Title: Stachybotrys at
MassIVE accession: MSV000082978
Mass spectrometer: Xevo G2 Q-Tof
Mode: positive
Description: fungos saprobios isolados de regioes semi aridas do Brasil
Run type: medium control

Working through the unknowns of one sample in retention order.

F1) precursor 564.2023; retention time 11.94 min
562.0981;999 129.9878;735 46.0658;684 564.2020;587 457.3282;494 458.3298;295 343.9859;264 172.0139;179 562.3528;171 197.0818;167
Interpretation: Small ions: 46.0658 C2H8N+.

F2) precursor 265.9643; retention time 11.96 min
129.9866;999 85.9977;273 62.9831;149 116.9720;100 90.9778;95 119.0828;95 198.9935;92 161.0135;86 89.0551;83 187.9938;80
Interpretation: Likely inorganic or metal-containing ion.

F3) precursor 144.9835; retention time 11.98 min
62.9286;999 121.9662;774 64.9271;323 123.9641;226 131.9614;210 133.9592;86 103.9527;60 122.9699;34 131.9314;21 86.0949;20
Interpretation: Likely inorganic or metal-containing ion.

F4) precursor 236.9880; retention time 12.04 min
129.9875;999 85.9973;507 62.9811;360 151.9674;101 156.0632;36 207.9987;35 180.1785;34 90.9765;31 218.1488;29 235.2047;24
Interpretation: Likely inorganic or metal-containing ion.

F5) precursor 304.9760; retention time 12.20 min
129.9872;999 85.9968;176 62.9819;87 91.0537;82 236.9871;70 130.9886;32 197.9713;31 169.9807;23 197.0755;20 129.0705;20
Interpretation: Likely inorganic or metal-containing ion.

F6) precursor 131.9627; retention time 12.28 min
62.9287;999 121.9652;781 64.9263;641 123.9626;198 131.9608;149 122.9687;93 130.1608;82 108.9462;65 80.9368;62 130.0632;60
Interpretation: Likely inorganic or metal-containing ion.
